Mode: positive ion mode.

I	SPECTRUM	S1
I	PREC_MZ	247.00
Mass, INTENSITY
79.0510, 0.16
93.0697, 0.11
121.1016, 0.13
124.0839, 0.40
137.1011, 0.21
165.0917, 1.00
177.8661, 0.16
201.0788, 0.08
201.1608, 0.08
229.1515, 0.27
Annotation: Reads as inorganic or metal-containing ion. This scan alone may not settle the call. Confidence 0.78. Retention time: 816 s.

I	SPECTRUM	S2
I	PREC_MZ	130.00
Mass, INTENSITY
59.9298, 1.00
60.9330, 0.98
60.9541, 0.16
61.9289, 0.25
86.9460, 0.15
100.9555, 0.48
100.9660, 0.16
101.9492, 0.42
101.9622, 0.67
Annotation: Reads as inorganic or metal-containing ion. Confidence 0.80. Retention time: 818 s.

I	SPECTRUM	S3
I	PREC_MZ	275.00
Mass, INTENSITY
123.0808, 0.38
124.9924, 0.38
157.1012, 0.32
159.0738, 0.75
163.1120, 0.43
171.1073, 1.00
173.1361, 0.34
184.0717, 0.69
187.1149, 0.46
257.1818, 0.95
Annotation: No confident match or formula. Retention time: 816 s.

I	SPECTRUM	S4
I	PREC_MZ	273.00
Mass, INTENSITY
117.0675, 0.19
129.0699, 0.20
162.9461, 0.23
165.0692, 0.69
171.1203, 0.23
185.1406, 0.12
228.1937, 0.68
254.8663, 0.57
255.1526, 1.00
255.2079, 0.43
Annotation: Reads as inorganic or metal-containing ion. This scan alone may not settle the call. Confidence 0.78. Retention time: 816 s.

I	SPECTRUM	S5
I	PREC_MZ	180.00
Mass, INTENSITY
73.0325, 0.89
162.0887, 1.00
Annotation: Reads as inorganic or metal-containing ion. This scan alone may not settle the call. Confidence 0.78. Retention time: 818 s.

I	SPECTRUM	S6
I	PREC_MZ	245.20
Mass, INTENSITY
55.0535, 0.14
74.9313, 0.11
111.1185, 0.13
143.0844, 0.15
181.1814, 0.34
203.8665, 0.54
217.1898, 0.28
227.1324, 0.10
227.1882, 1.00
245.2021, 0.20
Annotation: Reads as inorganic or metal-containing ion. This scan alone may not settle the call. Confidence 0.78. Retention time: 818 s.

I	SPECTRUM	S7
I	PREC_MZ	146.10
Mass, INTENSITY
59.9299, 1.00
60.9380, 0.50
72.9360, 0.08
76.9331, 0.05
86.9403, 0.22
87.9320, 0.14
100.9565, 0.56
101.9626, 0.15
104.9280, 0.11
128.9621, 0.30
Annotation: Reads as inorganic or metal-containing ion. Confidence 0.80. Retention time: 817 s.

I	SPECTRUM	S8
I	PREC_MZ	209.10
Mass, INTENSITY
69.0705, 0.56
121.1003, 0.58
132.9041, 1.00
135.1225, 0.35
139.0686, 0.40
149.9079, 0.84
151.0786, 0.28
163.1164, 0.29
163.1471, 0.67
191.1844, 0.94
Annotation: Reads as inorganic or metal-containing ion. This scan alone may not settle the call. Confidence 0.78. Retention time: 818 s.

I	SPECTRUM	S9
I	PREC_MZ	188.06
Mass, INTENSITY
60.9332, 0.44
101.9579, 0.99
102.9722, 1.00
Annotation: Reads as inorganic or metal-containing ion. This scan alone may not settle the call. Confidence 0.78. Retention time: 816 s.

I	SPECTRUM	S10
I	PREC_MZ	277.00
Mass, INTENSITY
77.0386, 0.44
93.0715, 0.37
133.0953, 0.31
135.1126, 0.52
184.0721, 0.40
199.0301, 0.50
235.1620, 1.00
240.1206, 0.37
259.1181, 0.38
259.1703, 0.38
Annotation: Low-mass fragments fit 77.0386 C6H5+. Retention time: 818 s.

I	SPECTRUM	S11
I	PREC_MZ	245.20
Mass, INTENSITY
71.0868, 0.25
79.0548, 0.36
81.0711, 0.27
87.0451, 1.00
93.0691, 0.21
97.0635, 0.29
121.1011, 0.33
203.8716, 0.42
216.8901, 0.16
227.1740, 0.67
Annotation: Reads as inorganic or metal-containing ion. This scan alone may not settle the call. Confidence 0.78. Retention time: 815 s.

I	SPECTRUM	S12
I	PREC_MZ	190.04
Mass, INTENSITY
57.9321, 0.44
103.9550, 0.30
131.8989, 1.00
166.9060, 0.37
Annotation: Reads as inorganic or metal-containing ion. This scan alone may not settle the call. Confidence 0.78. Retention time: 816 s.

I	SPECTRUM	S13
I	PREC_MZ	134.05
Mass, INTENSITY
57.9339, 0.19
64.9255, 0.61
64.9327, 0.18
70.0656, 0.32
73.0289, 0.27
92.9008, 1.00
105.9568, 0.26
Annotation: Reads as inorganic or metal-containing ion. This scan alone may not settle the call. Confidence 0.78. Retention time: 817 s.

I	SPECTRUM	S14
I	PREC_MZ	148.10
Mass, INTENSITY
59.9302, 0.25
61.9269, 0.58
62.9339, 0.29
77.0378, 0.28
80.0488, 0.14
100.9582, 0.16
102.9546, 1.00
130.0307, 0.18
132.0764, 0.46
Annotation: Reads as inorganic or metal-containing ion. Confidence 0.80. Retention time: 817 s.

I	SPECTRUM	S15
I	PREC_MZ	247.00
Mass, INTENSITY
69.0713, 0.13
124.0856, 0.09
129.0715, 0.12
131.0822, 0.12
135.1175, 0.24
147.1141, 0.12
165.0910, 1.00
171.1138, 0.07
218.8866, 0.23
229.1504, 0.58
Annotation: Reads as inorganic or metal-containing ion. This scan alone may not settle the call. Confidence 0.78. Retention time: 818 s.

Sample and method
Source: Mus musculus
Mass spectrometer: ABI Sciex 5600 TripleTOF
This injection: treatment: none (chow diet); material: serum; genotype: Ahr heterozygous (Ahr+/-); chromatography: Reversed phase; ACQUITY UPLC BEH C18 (100 x 2.1mm,1.7um)
Title: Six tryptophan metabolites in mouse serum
